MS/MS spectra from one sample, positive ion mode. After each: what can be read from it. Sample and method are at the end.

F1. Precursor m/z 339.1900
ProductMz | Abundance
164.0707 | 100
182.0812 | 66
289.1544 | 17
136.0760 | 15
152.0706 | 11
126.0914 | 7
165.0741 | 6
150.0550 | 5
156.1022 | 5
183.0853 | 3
Low-mass fragments fit 156.1022 C8H14NO2+, 152.0706 C8H10NO2+, 136.0760 C8H10NO+, 126.0914 C7H12NO+. Tentative formulas, best first: C17H27N2O5+ (85% of fragment height). Observed at 199 s.

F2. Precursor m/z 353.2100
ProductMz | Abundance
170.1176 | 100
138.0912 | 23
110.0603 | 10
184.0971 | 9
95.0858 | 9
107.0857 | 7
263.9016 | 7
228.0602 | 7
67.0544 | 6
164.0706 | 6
Ion formula probably C21H30NaO3+. This ion alone may not settle the call. Some main peaks are unassigned, so the spectrum may be mixed. Observed at 201 s.

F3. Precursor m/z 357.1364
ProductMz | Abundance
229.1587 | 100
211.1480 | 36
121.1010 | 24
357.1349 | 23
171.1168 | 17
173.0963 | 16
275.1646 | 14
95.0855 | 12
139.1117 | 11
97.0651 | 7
C17H25O6S+; most likely C17H24O6S as [M+H]+. No structure assigned. Observed at 202 s.
Fragment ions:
- 357.1349 = precursor
- 275.1646 = C17H23O3+ (H2O3S lost)
- 229.1587 = C16H21O+ (CH4O5S lost)
- 211.1480 = C16H19+ (CH6O6S lost)
- 173.0963 = C12H13O+ (C5H12O5S lost)
- 171.1168 = C13H15+ (C4H10O6S lost)
- 139.1117 = C9H15O+
- 121.1010 = C9H13+
- 97.0651 = C6H9O+
- 95.0855 = C7H11+

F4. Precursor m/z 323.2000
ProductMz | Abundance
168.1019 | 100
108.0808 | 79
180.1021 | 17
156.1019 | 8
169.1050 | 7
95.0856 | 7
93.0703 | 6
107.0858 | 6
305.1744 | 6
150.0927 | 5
Low-mass fragments fit 108.0808 C7H10N+, 107.0858 C8H11+, 95.0856 C7H11+, 93.0703 C7H9+. Observed at 202 s.

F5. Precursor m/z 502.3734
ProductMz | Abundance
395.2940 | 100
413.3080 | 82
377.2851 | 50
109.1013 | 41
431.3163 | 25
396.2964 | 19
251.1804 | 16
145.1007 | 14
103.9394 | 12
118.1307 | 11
C27H52NO7+; most likely C27H48O7 as [M+NH4]+. No structure assigned. Observed at 205 s.

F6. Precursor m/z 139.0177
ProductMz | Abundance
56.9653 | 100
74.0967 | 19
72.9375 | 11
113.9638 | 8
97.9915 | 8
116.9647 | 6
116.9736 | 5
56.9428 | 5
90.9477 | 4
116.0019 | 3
Reads as inorganic or metal-containing ion. Observed at 205 s.

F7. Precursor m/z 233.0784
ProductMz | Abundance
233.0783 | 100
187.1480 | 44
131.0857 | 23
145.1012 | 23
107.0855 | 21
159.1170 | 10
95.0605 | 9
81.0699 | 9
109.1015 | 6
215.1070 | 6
C11H14NaO4+; most likely C11H14O4 as [M+Na]+. No structure assigned. Observed at 206 s.
Possible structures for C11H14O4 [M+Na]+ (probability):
- 0.13 COc1ccc(CCC(=O)O)cc1OC
- 0.87 something else
Fragment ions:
- 233.0783 = precursor
- 131.0857 = C10H11+ (CH3NaO4 lost)
- 109.1015 = C8H13+ (C3HNaO4 lost)
- 107.0855 = C8H11+ (C3H3NaO4 lost)
- 81.0699 = C6H9+ (C5H5NaO4 lost)

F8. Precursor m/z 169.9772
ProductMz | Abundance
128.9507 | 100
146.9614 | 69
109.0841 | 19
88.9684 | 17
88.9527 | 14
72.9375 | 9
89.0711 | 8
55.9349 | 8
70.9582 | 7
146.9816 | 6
Reads as inorganic or metal-containing ion. Observed at 207 s.

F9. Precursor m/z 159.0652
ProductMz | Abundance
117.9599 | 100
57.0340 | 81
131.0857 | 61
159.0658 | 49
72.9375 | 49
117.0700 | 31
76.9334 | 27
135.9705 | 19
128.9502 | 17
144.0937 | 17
Ion formula probably C7H11O4+. This scan alone may not settle the call. Observed at 207 s.

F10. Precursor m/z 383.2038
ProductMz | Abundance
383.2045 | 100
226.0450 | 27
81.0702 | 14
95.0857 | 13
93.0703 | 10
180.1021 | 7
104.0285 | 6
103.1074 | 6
Ion formula probably C18H32NaO7+. This scan alone may not settle the call. Observed at 208 s.
Fragment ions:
- 383.2045 = precursor
- 95.0857 = C7H11+
- 93.0703 = C7H9+
- 81.0702 = C6H9+

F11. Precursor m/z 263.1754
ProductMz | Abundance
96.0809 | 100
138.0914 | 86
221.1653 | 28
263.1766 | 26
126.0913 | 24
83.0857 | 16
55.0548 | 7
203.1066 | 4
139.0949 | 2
Ion formula probably C15H23N2O2+. Observed at 209 s.
Fragment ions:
- 263.1766 = precursor
- 221.1653 = C13H21N2O+ (C2H2O lost)
- 203.1066 = C13H15O2+ (C2H8N2 lost)
- 138.0914 = C8H12NO+ (C7H11NO lost)
- 126.0913 = C7H12NO+ (C8H11NO lost)
- 96.0809 = C6H10N+ (C9H13NO2 lost)
- 83.0857 = C6H11+ (C9H12N2O2 lost)
- 55.0548 = C4H7+

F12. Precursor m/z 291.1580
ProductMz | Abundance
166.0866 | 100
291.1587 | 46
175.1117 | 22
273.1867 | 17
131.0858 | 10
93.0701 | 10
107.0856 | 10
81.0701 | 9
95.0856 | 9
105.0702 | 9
Ion formula probably C17H23O4+. This scan alone may not settle the call. Observed at 211 s.

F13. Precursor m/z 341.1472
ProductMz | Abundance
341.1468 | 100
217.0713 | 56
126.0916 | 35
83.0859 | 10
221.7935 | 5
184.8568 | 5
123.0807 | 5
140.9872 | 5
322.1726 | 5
Ion formula probably C17H22N2NaO4+. This scan alone may not settle the call. Observed at 211 s.
Fragment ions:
- 341.1468 = precursor
- 217.0713 = C10H12NNaO3+•
- 126.0916 = C7H12NO+
- 123.0807 = C8H11O+
- 83.0859 = C6H11+

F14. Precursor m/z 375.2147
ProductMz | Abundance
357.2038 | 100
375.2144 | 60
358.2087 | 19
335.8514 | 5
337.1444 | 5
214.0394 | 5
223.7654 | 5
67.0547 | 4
C20H32NaO5+; most likely C20H32O5 as [M+Na]+. No structure assigned. Observed at 212 s.
Possible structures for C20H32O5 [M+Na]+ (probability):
- 0.49 Prostaglandin E2, CCCCCC(O)C=CC1C(O)CC(=O)C1CC=CCCCC(=O)O
- 0.18 PGI2, CCCCCC(O)C=CC1C(O)CC2OC(=CCCCC(=O)O)CC21
- 0.13 PGD2 (LMFA03010004), CCCCCC(O)C=CC1C(=O)CC(O)C1CC=CCCCC(=O)O
- 0.20 something else
Fragment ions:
- 375.2144 = precursor
- 357.2038 = C20H30NaO4+ (H2O lost)

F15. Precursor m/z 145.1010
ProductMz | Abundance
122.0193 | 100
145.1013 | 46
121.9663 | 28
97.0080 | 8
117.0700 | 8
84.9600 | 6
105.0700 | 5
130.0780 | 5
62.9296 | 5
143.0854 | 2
Ion formula C11H13+; adduct and structure open. This scan alone may not settle the call. Some main peaks are unassigned, so the spectrum may be mixed. Observed at 212 s.

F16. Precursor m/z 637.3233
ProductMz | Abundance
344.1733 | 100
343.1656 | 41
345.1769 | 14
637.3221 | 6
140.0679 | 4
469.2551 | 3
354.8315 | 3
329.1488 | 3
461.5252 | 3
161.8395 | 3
C34H45N4O8+; most likely C17H22N2O4 as [2M+H]+. No structure assigned. This ion alone may not settle the call. Observed at 213 s.
Fragment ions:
- 637.3221 = precursor
- 344.1733 = C19H24N2O4+•
- 343.1656 = C19H23N2O4+

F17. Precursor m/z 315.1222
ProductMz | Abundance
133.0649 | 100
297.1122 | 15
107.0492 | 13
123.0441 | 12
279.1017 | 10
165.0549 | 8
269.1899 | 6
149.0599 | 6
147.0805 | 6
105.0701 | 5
[M+H]+ of C18H18O5; a weak lead is 6-Hydroxyenterolactone, O=C1OCC(Cc2cccc(O)c2)C1Cc1cc(O)ccc1O or something close to it. Observed at 216 s.
Possible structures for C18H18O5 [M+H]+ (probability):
- 0.26 5-Hydroxyenterolactone, O=C1OCC(Cc2cccc(O)c2)C1Cc1cc(O)cc(O)c1
- 0.10 4'-Hydroxyenterolactone, O=C1OCC(Cc2ccc(O)c(O)c2)C1Cc1cccc(O)c1
- 0.08 4-Hydroxyenterolactone, O=C1OCC(Cc2cccc(O)c2)C1Cc1ccc(O)c(O)c1
- 0.04 6'-Hydroxyenterolactone, O=C1OCC(Cc2cc(O)ccc2O)C1Cc1cccc(O)c1
- 0.04 6-Hydroxyenterolactone, O=C1OCC(Cc2cccc(O)c2)C1Cc1cc(O)ccc1O
- 0.48 something else
Fragment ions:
- 297.1122 = C18H17O4+ (H2O lost)
- 279.1017 = C18H15O3+ (2 H2O lost)
- 165.0549 = C9H9O3+ (C9H10O2 lost)
- 149.0599 = C9H9O2+ (C9H10O3 lost)
- 147.0805 = C10H11O+ (C8H8O4 lost)
- 133.0649 = C9H9O+ (C9H10O4 lost)
- 123.0441 = C7H7O2+ (C11H12O3 lost)
- 107.0492 = C7H7O+
- 105.0701 = C8H9+

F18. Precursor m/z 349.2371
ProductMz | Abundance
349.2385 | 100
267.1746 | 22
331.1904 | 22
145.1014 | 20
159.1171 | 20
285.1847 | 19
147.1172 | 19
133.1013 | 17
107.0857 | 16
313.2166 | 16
C21H33O4+; most likely C21H32O4 as [M+H]+. No structure assigned. Observed at 217 s.
Possible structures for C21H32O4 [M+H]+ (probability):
- 0.48 Alfadolone, CC12CC(=O)C3C(CCC4CC(O)CCC43C)C1CCC2C(=O)CO
- 0.10 CC(=O)C1CCC2C3CCC4CC(O)C(O)CC4(C)C3C(=O)CC12C
- 0.07 CC(=O)C1(O)CCC2C3CCC4CC(O)CCC4(C)C3C(=O)CC21C
- 0.06 CC(O)C1CCC2C3=CC(=O)C4CC(O)C(O)CC4(C)C3CCC21C
- 0.29 something else
Fragment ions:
- 349.2385 = precursor
- 313.2166 = C21H29O2+ (2 H2O lost)
- 285.1847 = C19H25O2+ (C2H8O2 lost)
- 267.1746 = C19H23O+ (C2H10O3 lost)
- 159.1171 = C12H15+ (C9H18O4 lost)
- 147.1172 = C11H15+
- 145.1014 = C11H13+
- 133.1013 = C10H13+
- 107.0857 = C8H11+

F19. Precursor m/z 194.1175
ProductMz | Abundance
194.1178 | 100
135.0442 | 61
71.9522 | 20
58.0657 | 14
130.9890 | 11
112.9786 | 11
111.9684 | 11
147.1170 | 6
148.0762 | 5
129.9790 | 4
C11H16NO2+; most likely C11H16NO2 as [M]+. No structure assigned. Observed at 217 s.
Possible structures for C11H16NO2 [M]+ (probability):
- 0.48 (4-carboxyphenyl)methyl-trimethylazanium, C[N+](C)(C)Cc1ccc(C(=O)O)cc1
- 0.03 (3-carboxyphenyl)methyl-trimethylazanium, C[N+](C)(C)Cc1cccc(C(=O)O)c1
- 0.49 something else
Fragment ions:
- 194.1178 = precursor
- 148.0762 = C9H10NO+ (C2H6O lost)
- 135.0442 = C8H7O2+ (C3H9N lost)
- 58.0657 = C3H8N+ (C8H8O2 lost)

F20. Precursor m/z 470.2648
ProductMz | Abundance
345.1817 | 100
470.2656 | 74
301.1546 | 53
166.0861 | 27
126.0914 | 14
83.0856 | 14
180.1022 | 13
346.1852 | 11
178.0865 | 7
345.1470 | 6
Ion formula probably C26H36N3O5+. May be an in-source fragment. Observed at 218 s.
Fragment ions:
- 470.2656 = precursor
- 345.1817 = C19H25N2O4+ (C7H11NO lost)
- 301.1546 = C17H21N2O3+ (C9H15NO2 lost)
- 180.1022 = C10H14NO2+
- 178.0865 = C10H12NO2+
- 166.0861 = C9H12NO2+
- 126.0914 = C7H12NO+
- 83.0856 = C6H11+

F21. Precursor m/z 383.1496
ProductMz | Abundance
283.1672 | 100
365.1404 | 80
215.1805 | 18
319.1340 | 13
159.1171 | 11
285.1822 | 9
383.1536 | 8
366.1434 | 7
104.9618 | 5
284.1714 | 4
Ion formula probably C17H28NaO6S+. Observed at 218 s.
Fragment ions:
- 383.1536 = precursor
- 365.1404 = C17H26NaO5S+ (H2O lost)
- 319.1340 = C16H24NaO3S+ (CH2O2 + H2O lost)
- 285.1822 = C17H26NaO2+ (H2O4S lost)
- 215.1805 = C16H23+ (CH5NaO6S lost)
- 159.1171 = C12H15+
- 104.9618 = H2NaO3S+

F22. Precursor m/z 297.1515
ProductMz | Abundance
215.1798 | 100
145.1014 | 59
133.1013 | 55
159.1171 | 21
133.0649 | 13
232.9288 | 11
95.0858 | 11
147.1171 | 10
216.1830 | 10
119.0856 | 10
Tentative formulas, best first: C16H25O3S+ (84% of fragment height). Assuming C16H25O3S+: peaks explained: 215.1798 C16H23+, 159.1171 C12H15+, 147.1171 C11H15+, 145.1014 C11H13+, 133.1013 C10H13+, 133.0649 C9H9O+, 119.0856 C9H11+, 95.0858 C7H11+. Observed at 218 s.

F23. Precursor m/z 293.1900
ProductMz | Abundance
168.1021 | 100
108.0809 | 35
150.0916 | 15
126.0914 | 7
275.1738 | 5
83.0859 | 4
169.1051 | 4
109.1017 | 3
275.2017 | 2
No confident match or formula. Observed at 219 s.

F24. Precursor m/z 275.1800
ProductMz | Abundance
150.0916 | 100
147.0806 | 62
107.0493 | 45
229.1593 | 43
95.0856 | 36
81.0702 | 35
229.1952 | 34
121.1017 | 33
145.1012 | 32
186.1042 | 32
Low-mass fragments fit 145.1012 C11H13+, 95.0856 C7H11+, 81.0702 C6H9+. Observed at 221 s.

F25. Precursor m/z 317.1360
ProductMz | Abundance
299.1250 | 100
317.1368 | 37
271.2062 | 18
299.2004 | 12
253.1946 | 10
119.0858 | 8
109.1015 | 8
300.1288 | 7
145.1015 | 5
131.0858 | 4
C16H22NaO5+; most likely C16H22O5 as [M+Na]+. No structure assigned. Observed at 222 s.
Fragment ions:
- 317.1368 = precursor
- 299.1250 = C16H20NaO4+ (H2O lost)
- 145.1015 = C11H13+ (C5H9NaO5 lost)
- 119.0858 = C9H11+ (C7H11NaO5 lost)
- 109.1015 = C8H13+

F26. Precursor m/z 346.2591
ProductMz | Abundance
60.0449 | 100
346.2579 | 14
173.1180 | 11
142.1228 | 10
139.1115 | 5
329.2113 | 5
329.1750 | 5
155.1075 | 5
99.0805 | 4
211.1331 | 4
Ion formula probably C18H36NO5+. This scan alone may not settle the call. Observed at 224 s.
Fragment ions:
- 346.2579 = precursor
- 173.1180 = C9H17O3+ (C9H19NO2 lost)
- 155.1075 = C9H15O2+ (C9H21NO3 lost)
- 142.1228 = C8H16NO+
- 139.1115 = C9H15O+
- 99.0805 = C6H11O+
- 60.0449 = C2H6NO+

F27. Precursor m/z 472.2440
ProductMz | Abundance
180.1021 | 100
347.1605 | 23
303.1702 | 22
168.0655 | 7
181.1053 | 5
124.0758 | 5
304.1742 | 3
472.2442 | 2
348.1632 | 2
Ion formula C25H34N3O6+; adduct and structure open. This scan alone may not settle the call. Observed at 225 s.
Fragment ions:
- 472.2442 = precursor
- 347.1605 = C18H23N2O5+ (C7H11NO lost)
- 303.1702 = C17H23N2O3+ (C8H11NO3 lost)
- 180.1021 = C10H14NO2+
- 168.0655 = C8H10NO3+
- 124.0758 = C7H10NO+

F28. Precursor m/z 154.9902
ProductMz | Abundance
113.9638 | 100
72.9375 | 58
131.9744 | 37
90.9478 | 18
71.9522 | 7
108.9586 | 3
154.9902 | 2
Reads as inorganic or metal-containing ion. Observed at 226 s.

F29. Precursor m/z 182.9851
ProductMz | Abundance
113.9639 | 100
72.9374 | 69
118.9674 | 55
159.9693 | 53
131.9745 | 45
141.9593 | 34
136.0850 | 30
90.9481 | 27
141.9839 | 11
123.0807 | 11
Reads as inorganic or metal-containing ion. Observed at 226 s.

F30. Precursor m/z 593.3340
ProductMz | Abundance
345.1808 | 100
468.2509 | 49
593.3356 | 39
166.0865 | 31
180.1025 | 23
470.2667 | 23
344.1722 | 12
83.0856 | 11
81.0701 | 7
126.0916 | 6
Tentatively Urobilinogen, CCC1=C(C)C(Cc2[nH]c(Cc3[nH]c(CC4NC(=O)C(C)=C4CC)c(C)c3CCC(=O)O)c(CCC(=O)O)c2C)NC1=O (C33H44N4O6, [M+H]+). Observed at 227 s.
Possible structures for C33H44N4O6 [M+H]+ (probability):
- 0.54 Urobilinogen, CCC1=C(C)C(Cc2[nH]c(Cc3[nH]c(CC4NC(=O)C(C)=C4CC)c(C)c3CCC(=O)O)c(CCC(=O)O)c2C)NC1=O
- 0.46 something else
Fragment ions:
- 593.3356 = precursor
- 345.1808 = C19H25N2O4+
- 344.1722 = C19H24N2O4+•
- 180.1025 = C10H14NO2+
- 166.0865 = C9H12NO2+
- 126.0916 = C7H12NO+
- 83.0856 = C6H11+
- 81.0701 = C6H9+

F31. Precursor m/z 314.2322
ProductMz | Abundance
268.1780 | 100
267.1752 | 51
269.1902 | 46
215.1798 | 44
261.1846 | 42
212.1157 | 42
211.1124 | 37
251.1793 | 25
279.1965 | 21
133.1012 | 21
Ion formula C17H32NO4+; adduct and structure open. This scan alone may not settle the call. Some main peaks are unassigned, so the spectrum may be mixed. Observed at 228 s.

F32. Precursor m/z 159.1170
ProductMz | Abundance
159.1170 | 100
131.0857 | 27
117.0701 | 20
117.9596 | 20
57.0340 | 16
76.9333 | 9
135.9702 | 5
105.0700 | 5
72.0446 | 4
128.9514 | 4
Ion formula C12H15+; adduct and structure open. This scan alone may not settle the call. Observed at 228 s.

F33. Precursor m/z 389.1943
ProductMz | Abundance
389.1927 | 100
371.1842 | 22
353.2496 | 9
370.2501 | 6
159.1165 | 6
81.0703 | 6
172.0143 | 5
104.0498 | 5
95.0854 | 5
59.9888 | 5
Ion formula probably C20H30NaO6+. This scan alone may not settle the call. Observed at 229 s.
Fragment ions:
- 389.1927 = precursor
- 371.1842 = C20H28NaO5+ (H2O lost)
- 159.1165 = C12H15+
- 95.0854 = C7H11+
- 81.0703 = C6H9+

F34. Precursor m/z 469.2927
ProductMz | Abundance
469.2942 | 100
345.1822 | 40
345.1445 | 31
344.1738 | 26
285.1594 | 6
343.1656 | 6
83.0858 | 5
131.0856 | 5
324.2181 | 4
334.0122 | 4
Ion formula probably C27H42NaO5+. This ion alone may not settle the call. Observed at 230 s.

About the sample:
Organism or sample type: Rattus norvegicus
Mass spectrometer: Q Exactive
Preparation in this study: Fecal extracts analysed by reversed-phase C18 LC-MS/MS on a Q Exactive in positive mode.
Run details: setting: chronic disruption of rhythms; material: feces; treatment: control diet
Study: ONR Primary - Rat - fecal
